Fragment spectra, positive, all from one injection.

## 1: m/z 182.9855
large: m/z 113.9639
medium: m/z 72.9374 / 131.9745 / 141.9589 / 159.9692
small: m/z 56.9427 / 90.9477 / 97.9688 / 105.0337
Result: Reads as inorganic or metal-containing ion. It comes off at 4.8 min.

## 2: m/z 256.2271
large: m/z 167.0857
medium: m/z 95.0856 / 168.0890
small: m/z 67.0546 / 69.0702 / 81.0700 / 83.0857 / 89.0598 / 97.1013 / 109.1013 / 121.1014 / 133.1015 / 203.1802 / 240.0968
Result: Ion formula probably C15H30NO2+. A better scan would help confirm this. Some main peaks are unassigned, so the spectrum may be mixed. It comes off at 4.8 min.

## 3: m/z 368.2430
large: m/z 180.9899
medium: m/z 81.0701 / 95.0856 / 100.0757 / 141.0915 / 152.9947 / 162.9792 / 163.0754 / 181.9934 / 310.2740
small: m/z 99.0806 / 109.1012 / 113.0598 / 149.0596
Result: Ion formula probably C20H34NO5+. Some main peaks are unassigned, so the spectrum may be mixed. It comes off at 4.8 min.

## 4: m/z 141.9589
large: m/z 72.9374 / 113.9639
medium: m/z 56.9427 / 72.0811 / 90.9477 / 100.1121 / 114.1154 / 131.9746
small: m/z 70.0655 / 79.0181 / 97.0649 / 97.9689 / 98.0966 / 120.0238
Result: Reads as inorganic or metal-containing ion. It comes off at 4.8 min.

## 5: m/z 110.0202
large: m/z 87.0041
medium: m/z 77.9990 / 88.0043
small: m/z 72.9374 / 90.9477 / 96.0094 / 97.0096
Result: Reads as magnesium adduct ion (MgC2H4N3O+). A better scan would help confirm this. It comes off at 4.8 min.

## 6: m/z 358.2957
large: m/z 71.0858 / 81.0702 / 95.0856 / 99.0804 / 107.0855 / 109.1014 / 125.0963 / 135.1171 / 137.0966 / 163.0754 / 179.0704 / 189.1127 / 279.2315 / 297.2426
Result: C20H40NO4+; most likely C20H36O4 as [M+NH4]+. No structure assigned. It comes off at 4.8 min.
Fragment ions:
- 71.0858 = C5H11+
- 81.0702 = C6H9+
- 95.0856 = C7H11+
- 99.0804 = C6H11O+
- 107.0855 = C8H11+
- 109.1014 = C8H13+
- 125.0963 = C8H13O+
- 135.1171 = C10H15+
- 137.0966 = C9H13O+
- 163.0754 = C10H11O2+
- 189.1127 = C9H17O4+
- 279.2315 = C18H31O2+ loss of C2H9NO2
- 297.2426 = C18H33O3+ loss of C2H7NO

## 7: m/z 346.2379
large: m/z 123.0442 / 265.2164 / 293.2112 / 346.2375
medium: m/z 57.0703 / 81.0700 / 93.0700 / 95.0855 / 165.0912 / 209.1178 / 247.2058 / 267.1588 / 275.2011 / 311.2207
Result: C21H32NO3+; most likely C21H31NO3 as [M+H]+. No structure assigned. It comes off at 4.8 min.
Fragment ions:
- 57.0703 = C4H9+
- 81.0700 = C6H9+
- 93.0700 = C7H9+
- 95.0855 = C7H11+
- 123.0442 = C7H7O2+
- 165.0912 = C10H13O2+
- 209.1178 = C12H17O3+
- 247.2058 = C17H27O+ loss of C4H5NO2
- 265.2164 = C17H29O2+ loss of C4H3NO
- 275.2011 = C18H27O2+ loss of C3H5NO
- 293.2112 = C18H29O3+ loss of C3H3N
- 346.2375 = C21H32NO3+ precursor
Possible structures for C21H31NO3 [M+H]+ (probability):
- CC(C)CNC(=O)C=CC=CCCCCCCc1ccc(O)c(O)c1 (in silico) (0.11)
- none of these (0.89)

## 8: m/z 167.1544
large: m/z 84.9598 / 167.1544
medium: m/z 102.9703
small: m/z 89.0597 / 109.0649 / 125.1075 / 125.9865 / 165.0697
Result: Ion formula probably C10H19N2+. This spectrum alone may not be enough to confirm it. Some main peaks are unassigned, so the spectrum may be mixed. It comes off at 4.8 min.

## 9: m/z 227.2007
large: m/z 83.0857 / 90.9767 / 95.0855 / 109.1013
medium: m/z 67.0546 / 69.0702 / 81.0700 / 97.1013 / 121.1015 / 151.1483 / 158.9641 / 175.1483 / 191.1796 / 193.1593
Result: C14H27O2+; most likely C14H26O2 as [M+H]+. No structure assigned. It comes off at 4.9 min.
Fragment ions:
- 67.0546 = C5H7+
- 69.0702 = C5H9+
- 81.0700 = C6H9+
- 83.0857 = C6H11+
- 95.0855 = C7H11+
- 97.1013 = C7H13+
- 109.1013 = C8H13+
- 121.1015 = C9H13+
- 151.1483 = C11H19+ loss of C3H8O2
- 175.1483 = C13H19+ loss of CH8O2
- 191.1796 = C14H23+ loss of 2 H2O
- 193.1593 = C13H21O+ loss of CH6O

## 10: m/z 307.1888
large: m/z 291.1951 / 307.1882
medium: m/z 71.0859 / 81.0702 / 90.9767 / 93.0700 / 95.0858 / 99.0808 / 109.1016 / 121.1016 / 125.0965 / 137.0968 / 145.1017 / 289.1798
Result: Ion formula probably C16H28NaO4+. This ion alone may not settle the call. It comes off at 4.9 min.
Fragment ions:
- 71.0859 = C5H11+
- 81.0702 = C6H9+
- 93.0700 = C7H9+
- 95.0858 = C7H11+
- 99.0808 = C6H11O+
- 109.1016 = C8H13+
- 121.1016 = C9H13+
- 125.0965 = C8H13O+
- 137.0968 = C9H13O+
- 145.1017 = C11H13+
- 307.1882 = C16H28NaO4+ precursor

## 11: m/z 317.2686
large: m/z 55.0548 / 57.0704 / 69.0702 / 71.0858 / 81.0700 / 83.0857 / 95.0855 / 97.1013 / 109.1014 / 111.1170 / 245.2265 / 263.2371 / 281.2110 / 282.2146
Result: Likely 9,10-Dihydroxystearic acid, CCCCCCCCC(O)C(O)CCCCCCCC(=O)O or a close isomer (C18H36O4, [M+H]+). Likely class: Fatty Acyls. It comes off at 4.9 min.
Fragment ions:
- 55.0548 = C4H7+
- 57.0704 = C4H9+
- 69.0702 = C5H9+
- 71.0858 = C5H11+
- 81.0700 = C6H9+
- 83.0857 = C6H11+
- 95.0855 = C7H11+
- 97.1013 = C7H13+
- 109.1014 = C8H13+
- 111.1170 = C8H15+
- 245.2265 = C18H29+ loss of H8O4
- 263.2371 = C18H31O+ loss of 3 H2O

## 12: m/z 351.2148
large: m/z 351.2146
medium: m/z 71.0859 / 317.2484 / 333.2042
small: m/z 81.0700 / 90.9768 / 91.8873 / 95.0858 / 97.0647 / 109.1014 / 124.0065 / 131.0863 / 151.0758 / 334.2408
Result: C18H32NaO5+; most likely C18H32O5 as [M+Na]+. No structure assigned. This ion alone may not settle the call. It comes off at 4.9 min.
Fragment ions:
- 71.0859 = C5H11+
- 81.0700 = C6H9+
- 95.0858 = C7H11+
- 97.0647 = C6H9O+
- 109.1014 = C8H13+
- 131.0863 = C10H11+
- 151.0758 = C9H11O2+
- 333.2042 = C18H30NaO4+ loss of H2O
- 351.2146 = C18H32NaO5+ precursor

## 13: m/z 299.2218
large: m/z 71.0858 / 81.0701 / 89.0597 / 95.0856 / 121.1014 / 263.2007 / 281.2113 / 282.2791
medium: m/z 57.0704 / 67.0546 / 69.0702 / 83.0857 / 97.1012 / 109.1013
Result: C17H31O4+; most likely C17H30O4 as [M+H]+. No structure assigned. It comes off at 4.9 min.
Fragment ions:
- 57.0704 = C4H9+
- 67.0546 = C5H7+
- 69.0702 = C5H9+
- 71.0858 = C5H11+
- 81.0701 = C6H9+
- 83.0857 = C6H11+
- 95.0856 = C7H11+
- 97.1012 = C7H13+
- 109.1013 = C8H13+
- 121.1014 = C9H13+
- 263.2007 = C17H27O2+ loss of 2 H2O
- 281.2113 = C17H29O3+ loss of H2O

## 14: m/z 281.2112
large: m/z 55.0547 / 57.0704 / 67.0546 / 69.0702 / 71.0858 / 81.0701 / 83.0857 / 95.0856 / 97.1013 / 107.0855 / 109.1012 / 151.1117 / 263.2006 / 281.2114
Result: C17H29O3+; most likely C17H28O3 as [M+H]+. No structure assigned. It comes off at 4.9 min.
Fragment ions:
- 55.0547 = C4H7+
- 57.0704 = C4H9+
- 67.0546 = C5H7+
- 69.0702 = C5H9+
- 71.0858 = C5H11+
- 81.0701 = C6H9+
- 83.0857 = C6H11+
- 95.0856 = C7H11+
- 97.1013 = C7H13+
- 107.0855 = C8H11+
- 109.1012 = C8H13+
- 151.1117 = C10H15O+
- 263.2006 = C17H27O2+ loss of H2O
- 281.2114 = C17H29O3+ precursor
Possible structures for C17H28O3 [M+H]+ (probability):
- 5-Pentyl-2-furanoctanoic acid, CCCCCc1ccc(CCCCCCCC(=O)O)o1 (0.34)
- none of these (0.66)

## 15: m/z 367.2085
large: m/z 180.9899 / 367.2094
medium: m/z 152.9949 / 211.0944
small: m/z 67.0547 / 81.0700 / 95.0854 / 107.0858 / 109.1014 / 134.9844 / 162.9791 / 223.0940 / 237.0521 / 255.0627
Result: Ion formula probably C18H32NaO6+. It comes off at 4.9 min.

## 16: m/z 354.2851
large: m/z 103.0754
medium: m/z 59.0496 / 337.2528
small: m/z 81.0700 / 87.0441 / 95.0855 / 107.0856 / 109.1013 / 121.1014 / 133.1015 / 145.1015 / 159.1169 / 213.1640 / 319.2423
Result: Ion formula probably C17H40NO6+. It comes off at 5.0 min.
Fragment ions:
- 59.0496 = C3H7O+
- 81.0700 = C6H9+
- 87.0441 = C4H7O2+
- 95.0855 = C7H11+
- 103.0754 = C5H11O2+
- 107.0856 = C8H11+
- 109.1013 = C8H13+
- 121.1014 = C9H13+
- 133.1015 = C10H13+
- 145.1015 = C11H13+
- 159.1169 = C12H15+
Possible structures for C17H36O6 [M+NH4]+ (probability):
- CCCCOCCOCCOCOCCOCCOCCCC (0.26)
- CCCCCCOCCOCCOCCOCCOCCOC (0.03)
- none of these (0.71)

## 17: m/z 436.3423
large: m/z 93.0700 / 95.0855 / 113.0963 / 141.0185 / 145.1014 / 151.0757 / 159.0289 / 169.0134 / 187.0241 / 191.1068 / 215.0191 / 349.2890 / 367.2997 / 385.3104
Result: Ion formula probably C26H46NO4+. A better scan would help confirm this. It comes off at 5.0 min.
Fragment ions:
- 93.0700 = C7H9+
- 95.0855 = C7H11+
- 113.0963 = C7H13O+
- 141.0185 = C6H5O4+
- 145.1014 = C11H13+
- 151.0757 = C9H11O2+
- 191.1068 = C12H15O2+
Possible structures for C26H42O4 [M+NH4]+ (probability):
- Maxacalcitol, C=C1C(=CC=C2CCCC3(C)C2CCC3C(C)OCCC(C)(C)O)CC(O)CC1O (0.25)
- none of these (0.75)

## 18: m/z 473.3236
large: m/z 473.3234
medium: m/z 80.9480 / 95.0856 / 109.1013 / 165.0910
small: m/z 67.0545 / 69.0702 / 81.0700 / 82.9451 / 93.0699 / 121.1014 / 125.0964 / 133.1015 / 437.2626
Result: Composition C27H46NaO5+; not identified further. Likely class: Steroids and steroid derivatives. This ion alone may not settle the call. It comes off at 5.0 min.
Fragment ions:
- 67.0545 = C5H7+
- 69.0702 = C5H9+
- 81.0700 = C6H9+
- 93.0699 = C7H9+
- 95.0856 = C7H11+
- 109.1013 = C8H13+
- 121.1014 = C9H13+
- 125.0964 = C8H13O+
- 133.1015 = C10H13+
- 165.0910 = C10H13O2+
- 473.3234 = C27H46NaO5+ precursor

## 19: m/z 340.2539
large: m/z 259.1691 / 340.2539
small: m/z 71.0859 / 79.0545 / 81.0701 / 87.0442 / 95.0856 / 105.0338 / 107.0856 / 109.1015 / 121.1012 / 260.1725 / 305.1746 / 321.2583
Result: Small ions: 121.1012 C9H13+, 109.1015 C8H13+, 107.0856 C8H11+, 95.0856 C7H11+, 87.0442 C4H7O2+, 81.0701 C6H9+, 79.0545 C6H7+, 71.0859 C5H11+. No formula scored well. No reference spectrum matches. It comes off at 5.0 min.

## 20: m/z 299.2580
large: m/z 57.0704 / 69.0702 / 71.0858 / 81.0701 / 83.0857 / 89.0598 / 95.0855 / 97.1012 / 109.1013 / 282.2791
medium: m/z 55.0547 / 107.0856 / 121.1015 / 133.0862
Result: Composition C18H35O3+; not identified further. It comes off at 5.0 min.
Fragment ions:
- 55.0547 = C4H7+
- 57.0704 = C4H9+
- 69.0702 = C5H9+
- 71.0858 = C5H11+
- 81.0701 = C6H9+
- 83.0857 = C6H11+
- 95.0855 = C7H11+
- 97.1012 = C7H13+
- 107.0856 = C8H11+
- 109.1013 = C8H13+
- 121.1015 = C9H13+

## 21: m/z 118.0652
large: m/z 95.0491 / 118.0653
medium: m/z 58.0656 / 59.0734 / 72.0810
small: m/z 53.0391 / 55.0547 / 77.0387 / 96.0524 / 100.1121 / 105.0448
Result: Composition C8H8N+; not identified further. It comes off at 5.0 min.

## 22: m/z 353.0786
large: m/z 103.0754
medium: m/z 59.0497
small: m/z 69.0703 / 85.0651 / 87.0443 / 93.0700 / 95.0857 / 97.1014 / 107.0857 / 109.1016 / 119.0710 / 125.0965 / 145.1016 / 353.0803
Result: Ion formula probably C18H18KO5+. This ion alone may not settle the call. It comes off at 5.0 min.
Fragment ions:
- 59.0497 = C3H7O+
- 69.0703 = C5H9+
- 85.0651 = C5H9O+
- 87.0443 = C4H7O2+
- 93.0700 = C7H9+
- 95.0857 = C7H11+
- 97.1014 = C7H13+
- 103.0754 = C5H11O2+
- 107.0857 = C8H11+
- 109.1016 = C8H13+
- 119.0710 = C5H11O3+
- 125.0965 = C8H13O+
- 145.1016 = C11H13+
- 353.0803 = C18H18KO5+ precursor

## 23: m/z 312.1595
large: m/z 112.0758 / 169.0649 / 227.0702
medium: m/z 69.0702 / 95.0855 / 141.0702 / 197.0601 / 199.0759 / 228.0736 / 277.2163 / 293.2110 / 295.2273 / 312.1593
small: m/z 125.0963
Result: [M+H]+ of C19H21NO3; best candidate, uncertain: Piperettine, O=C(C=CC=CC=Cc1ccc2c(c1)OCO2)N1CCCCC1. Likely class: Benzodioxoles. It comes off at 5.1 min.
Fragment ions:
- 69.0702 = C5H9+
- 95.0855 = C7H11+
- 112.0758 = C6H10NO+
- 125.0963 = C8H13O+
- 141.0702 = C11H9+
- 169.0649 = C12H9O+
- 197.0601 = C13H9O2+
- 199.0759 = C13H11O2+
- 227.0702 = C14H11O3+ loss of C5H11N
- 312.1593 = C19H22NO3+ precursor
Possible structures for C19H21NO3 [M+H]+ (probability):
- Piperettine, O=C(C=CC=CC=Cc1ccc2c(c1)OCO2)N1CCCCC1 (0.69)
- none of these (0.31)

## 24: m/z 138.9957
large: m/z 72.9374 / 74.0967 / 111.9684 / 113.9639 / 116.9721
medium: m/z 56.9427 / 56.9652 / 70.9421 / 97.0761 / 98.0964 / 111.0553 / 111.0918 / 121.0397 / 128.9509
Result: Reads as inorganic or metal-containing ion. It comes off at 5.1 min.

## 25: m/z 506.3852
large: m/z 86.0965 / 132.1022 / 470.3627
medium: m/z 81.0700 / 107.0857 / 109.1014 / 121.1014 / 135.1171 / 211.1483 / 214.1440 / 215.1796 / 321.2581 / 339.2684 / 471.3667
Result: Likely leucinodeoxycholic acid, CC(C)CC(NC(=O)CCC(C)C1CCC2C3CCC4CC(O)CCC4(C)C3CC(O)C12C)C(=O)O or a close isomer (C30H51NO5, [M+H]+). Likely class: Steroids and steroid derivatives. It comes off at 5.1 min.
Fragment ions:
- 81.0700 = C6H9+
- 86.0965 = C5H12N+
- 107.0857 = C8H11+
- 109.1014 = C8H13+
- 121.1014 = C9H13+
- 132.1022 = C6H14NO2+
- 135.1171 = C10H15+
- 211.1483 = C16H19+
- 214.1440 = C11H20NO3+
- 215.1796 = C16H23+
- 470.3627 = C30H48NO3+ loss of 2 H2O
Possible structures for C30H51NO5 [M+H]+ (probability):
- leucinodeoxycholic acid, CC(C)CC(NC(=O)CCC(C)C1CCC2C3CCC4CC(O)CCC4(C)C3CC(O)C12C)C(=O)O (0.72)
- Ile-DCA, CCC(C)C(NC(=O)CCC(C)C1CCC2C3CCC4CC(O)CCC4(C)C3CC(O)C12C)C(=O)O (0.03)
- none of these (0.25)

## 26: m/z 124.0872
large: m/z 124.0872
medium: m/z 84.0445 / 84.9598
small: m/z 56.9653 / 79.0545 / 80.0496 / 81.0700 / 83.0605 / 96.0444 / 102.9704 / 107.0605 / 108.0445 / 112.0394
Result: Ion formula probably C6H10N3+. This spectrum alone may not be enough to confirm it. It comes off at 5.1 min.

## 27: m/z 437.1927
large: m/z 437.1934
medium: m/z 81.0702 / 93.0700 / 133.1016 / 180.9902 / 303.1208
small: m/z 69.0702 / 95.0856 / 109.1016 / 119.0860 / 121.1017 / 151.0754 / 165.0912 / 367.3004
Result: Ion formula probably C24H30NaO6+. A better scan would help confirm this. It comes off at 5.1 min.
Fragment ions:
- 69.0702 = C5H9+
- 81.0702 = C6H9+
- 93.0700 = C7H9+
- 95.0856 = C7H11+
- 109.1016 = C8H13+
- 119.0860 = C9H11+
- 121.1017 = C9H13+
- 133.1016 = C10H13+
- 151.0754 = C9H11O2+
- 165.0912 = C10H13O2+
- 303.1208 = C15H20NaO5+
- 437.1934 = C24H30NaO6+ precursor

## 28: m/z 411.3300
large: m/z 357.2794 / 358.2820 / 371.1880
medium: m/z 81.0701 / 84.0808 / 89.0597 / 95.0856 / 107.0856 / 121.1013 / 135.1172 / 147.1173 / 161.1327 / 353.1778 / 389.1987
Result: Composition C24H44NO4+; not identified further. The selected precursor is its M+1 isotope peak. It comes off at 5.1 min.

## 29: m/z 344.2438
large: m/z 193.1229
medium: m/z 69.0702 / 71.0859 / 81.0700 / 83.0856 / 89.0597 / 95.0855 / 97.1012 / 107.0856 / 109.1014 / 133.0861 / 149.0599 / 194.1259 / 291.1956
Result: Ion formula probably C18H34NO5+. This ion alone may not settle the call. It comes off at 5.1 min.
Fragment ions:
- 69.0702 = C5H9+
- 71.0859 = C5H11+
- 81.0700 = C6H9+
- 83.0856 = C6H11+
- 95.0855 = C7H11+
- 97.1012 = C7H13+
- 107.0856 = C8H11+
- 109.1014 = C8H13+
- 149.0599 = C9H9O2+
- 291.1956 = C18H27O3+ loss of 2 H2O + NH3

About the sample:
Organism: Homo sapiens
Acquired on: Q Exactive
Study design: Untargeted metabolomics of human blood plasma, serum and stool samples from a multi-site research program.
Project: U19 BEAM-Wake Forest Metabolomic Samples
Keywords: Serum, Plasma, Fecal
